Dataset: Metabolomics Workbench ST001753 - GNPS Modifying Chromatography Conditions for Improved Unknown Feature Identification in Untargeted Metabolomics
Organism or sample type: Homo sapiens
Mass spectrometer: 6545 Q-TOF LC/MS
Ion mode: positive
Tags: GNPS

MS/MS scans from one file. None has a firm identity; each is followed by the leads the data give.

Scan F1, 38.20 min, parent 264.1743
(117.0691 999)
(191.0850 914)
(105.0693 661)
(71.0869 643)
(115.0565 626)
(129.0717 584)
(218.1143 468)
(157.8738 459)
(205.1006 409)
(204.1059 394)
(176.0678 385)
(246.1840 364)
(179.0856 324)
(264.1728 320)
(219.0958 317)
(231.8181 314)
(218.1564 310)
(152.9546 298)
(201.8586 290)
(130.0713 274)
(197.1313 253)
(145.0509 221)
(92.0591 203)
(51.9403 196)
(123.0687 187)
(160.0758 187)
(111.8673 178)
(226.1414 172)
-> Neutral losses: C3H9N to 205.1006. Fragments: 191.0850 C15H11+, 117.0691 C9H9+, 105.0693 C8H9+. Composition C19H22N+; not identified further. Much of the strong signal is not assigned to this ion.

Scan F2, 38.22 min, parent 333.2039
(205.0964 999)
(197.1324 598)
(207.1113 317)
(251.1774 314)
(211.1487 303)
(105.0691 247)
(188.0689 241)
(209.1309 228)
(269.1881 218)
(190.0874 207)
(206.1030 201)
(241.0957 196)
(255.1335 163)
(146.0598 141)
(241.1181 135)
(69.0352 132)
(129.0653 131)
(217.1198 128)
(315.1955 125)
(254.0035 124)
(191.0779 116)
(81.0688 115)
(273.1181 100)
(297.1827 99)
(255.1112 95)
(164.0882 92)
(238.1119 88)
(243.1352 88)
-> Neutral losses: CH2O2 + H2O to 269.1881. No confident formula. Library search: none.

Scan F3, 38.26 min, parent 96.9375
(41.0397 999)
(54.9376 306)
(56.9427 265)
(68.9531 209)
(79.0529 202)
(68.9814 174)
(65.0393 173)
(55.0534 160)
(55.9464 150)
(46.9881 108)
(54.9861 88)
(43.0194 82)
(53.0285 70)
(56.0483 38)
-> Reads as inorganic or metal-containing ion. A better scan would help confirm this.

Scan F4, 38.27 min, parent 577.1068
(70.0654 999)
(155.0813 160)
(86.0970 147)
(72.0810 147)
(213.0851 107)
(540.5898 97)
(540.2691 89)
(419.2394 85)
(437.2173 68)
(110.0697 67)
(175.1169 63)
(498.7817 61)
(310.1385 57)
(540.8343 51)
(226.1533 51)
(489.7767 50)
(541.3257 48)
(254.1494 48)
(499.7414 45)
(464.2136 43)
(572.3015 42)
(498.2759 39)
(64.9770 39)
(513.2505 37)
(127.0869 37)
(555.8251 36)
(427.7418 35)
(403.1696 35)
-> Small ions: 86.0970 C5H12N+, 72.0810 C4H10N+, 70.0654 C4H8N+. Possible markers: 70.0654 (proline immonium). No confident formula. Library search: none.

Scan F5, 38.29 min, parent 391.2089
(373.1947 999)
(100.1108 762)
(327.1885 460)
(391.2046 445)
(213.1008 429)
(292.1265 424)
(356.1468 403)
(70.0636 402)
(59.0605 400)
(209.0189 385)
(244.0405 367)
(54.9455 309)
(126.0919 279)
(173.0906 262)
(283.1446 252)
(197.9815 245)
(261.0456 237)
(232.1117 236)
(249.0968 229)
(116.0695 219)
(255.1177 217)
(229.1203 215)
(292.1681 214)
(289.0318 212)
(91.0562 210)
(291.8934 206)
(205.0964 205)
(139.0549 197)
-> Small ions: 126.0919 C7H12NO+, 100.1108 C6H14N+, 59.0605 C2H7N2+. Candidate ion formulas, none certain: C18H27N6O4+ (71% of fragment height). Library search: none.

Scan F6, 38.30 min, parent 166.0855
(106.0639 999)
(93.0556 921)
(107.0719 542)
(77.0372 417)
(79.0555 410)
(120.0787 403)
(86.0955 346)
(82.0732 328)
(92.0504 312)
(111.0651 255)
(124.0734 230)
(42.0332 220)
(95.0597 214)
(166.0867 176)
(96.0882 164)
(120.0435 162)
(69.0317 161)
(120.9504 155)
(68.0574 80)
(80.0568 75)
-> Neutral losses: C2H6O to 120.0435, C2H4O2 to 106.0639. Fragment formulas: 106.0639 C7H8N+, 92.0504 C6H6N+, 77.0372 C6H5+. C9H12NO2+; most likely C9H11NO2 as [M+H]+. No structure assigned.

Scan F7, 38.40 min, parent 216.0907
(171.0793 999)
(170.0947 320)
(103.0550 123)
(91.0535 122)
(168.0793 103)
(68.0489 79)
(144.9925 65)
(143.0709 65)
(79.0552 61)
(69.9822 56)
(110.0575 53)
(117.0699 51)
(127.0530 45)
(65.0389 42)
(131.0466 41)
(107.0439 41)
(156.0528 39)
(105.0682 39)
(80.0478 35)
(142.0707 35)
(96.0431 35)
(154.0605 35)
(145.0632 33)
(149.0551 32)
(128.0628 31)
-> Small ions: 79.0552 C6H7+. No confident formula. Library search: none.

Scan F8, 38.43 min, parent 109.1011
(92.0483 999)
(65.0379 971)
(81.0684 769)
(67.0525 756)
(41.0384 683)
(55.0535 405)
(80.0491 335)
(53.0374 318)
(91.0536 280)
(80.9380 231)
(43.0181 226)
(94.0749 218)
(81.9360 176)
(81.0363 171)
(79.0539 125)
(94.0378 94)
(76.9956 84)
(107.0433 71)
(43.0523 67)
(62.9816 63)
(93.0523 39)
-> Neutral losses: C5H8 to 41.0384. Composition C8H13+; not identified further. A better scan would help confirm this.

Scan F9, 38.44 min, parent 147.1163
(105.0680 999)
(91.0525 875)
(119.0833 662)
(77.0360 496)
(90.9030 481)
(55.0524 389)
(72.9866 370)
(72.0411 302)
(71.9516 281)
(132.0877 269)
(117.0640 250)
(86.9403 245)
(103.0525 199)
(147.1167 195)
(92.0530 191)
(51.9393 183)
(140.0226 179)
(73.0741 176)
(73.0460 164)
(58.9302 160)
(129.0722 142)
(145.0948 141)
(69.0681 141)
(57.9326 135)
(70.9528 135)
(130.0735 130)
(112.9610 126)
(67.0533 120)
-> Tentative composition C11H15+. The call may need more than this one scan. Much of the strong signal is not assigned to this ion.

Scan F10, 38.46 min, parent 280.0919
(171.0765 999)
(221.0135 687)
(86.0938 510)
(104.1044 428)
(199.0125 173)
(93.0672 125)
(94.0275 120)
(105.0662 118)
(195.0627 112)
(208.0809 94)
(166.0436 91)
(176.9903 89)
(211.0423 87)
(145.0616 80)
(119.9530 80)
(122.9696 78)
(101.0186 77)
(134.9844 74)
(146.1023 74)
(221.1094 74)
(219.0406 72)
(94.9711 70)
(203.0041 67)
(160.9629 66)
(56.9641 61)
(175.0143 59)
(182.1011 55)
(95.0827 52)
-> Fragments: 171.0765 C5H16O4P+, 94.0275 C5H4NO+. [M+Na]+ of C8H20NO6P; best candidate, uncertain: Glycero-3-phosphocholine, C[N+](C)(C)CCOP(=O)([O-])OCC(O)CO.

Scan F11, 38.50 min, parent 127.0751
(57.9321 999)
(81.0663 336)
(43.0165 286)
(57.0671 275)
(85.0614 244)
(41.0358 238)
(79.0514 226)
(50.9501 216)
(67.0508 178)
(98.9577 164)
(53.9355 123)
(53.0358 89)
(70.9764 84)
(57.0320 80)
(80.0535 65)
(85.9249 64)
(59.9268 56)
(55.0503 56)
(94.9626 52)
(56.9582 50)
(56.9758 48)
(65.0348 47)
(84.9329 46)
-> Tentative composition C7H11O2+. The call may need more than this one scan. Much of the strong signal is not assigned to this ion.

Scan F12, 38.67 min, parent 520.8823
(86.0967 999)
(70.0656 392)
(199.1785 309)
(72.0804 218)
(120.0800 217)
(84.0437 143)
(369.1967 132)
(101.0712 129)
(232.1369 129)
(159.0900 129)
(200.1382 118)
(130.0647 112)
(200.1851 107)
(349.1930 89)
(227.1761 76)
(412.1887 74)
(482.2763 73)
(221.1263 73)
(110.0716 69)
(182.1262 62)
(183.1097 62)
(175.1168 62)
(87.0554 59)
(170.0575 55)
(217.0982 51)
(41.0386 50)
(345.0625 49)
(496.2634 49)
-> Small ions: 86.0967 C5H12N+, 72.0804 C4H10N+, 70.0656 C4H8N+. Possible markers: 86.0967 (leucine or isoleucine immonium), 70.0656 (proline immonium). No confident formula. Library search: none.

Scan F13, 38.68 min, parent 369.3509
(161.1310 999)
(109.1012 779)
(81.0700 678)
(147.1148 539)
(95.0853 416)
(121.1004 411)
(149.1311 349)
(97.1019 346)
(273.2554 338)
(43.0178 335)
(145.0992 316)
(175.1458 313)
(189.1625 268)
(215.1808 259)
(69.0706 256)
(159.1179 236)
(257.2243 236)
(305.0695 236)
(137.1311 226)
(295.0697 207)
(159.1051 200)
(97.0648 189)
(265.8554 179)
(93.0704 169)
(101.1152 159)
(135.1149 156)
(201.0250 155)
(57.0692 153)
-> Small ions: 109.1012 C8H13+, 95.0853 C7H11+, 81.0700 C6H9+. No confident formula. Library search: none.

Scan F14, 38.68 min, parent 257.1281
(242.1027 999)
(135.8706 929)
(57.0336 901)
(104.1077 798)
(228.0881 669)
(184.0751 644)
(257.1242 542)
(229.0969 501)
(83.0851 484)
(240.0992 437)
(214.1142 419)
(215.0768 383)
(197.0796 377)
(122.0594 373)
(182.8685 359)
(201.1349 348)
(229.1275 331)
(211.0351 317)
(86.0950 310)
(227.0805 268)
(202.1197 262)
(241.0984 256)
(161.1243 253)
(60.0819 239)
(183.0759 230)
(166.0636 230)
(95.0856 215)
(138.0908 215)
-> Neutral losses: C2H4 to 229.0969, C3H9NO2 to 166.0636. Small ions: 104.1077 C5H14NO+, 83.0851 C6H11+, 57.0336 C3H5O+. Possible markers: 104.1077 (choline). No confident formula. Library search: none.

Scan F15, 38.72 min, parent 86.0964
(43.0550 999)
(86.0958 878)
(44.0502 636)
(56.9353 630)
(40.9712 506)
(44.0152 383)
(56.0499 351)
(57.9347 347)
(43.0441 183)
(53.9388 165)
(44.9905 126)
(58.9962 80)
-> Neutral losses: C3H6 to 44.0502. Tentative composition C5H12N+. The call may need more than this one scan.

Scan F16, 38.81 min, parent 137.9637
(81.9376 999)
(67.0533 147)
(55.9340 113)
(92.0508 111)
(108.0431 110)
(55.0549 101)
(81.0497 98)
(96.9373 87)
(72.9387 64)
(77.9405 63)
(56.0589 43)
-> Reads as inorganic or metal-containing ion.

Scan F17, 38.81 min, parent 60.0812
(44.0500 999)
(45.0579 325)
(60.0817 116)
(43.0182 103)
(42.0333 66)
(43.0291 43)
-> Composition C3H10N+; not identified further. May be an in-source fragment.

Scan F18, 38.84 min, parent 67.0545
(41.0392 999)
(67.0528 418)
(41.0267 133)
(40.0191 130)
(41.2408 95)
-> Tentative composition C5H7+.

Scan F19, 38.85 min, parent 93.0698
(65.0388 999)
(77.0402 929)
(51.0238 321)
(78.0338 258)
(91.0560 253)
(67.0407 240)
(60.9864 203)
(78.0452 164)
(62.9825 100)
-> Neutral losses: C2H4 to 65.0388, C3H6 to 51.0238. Tentative composition C7H9+. The call may need more than this one scan.
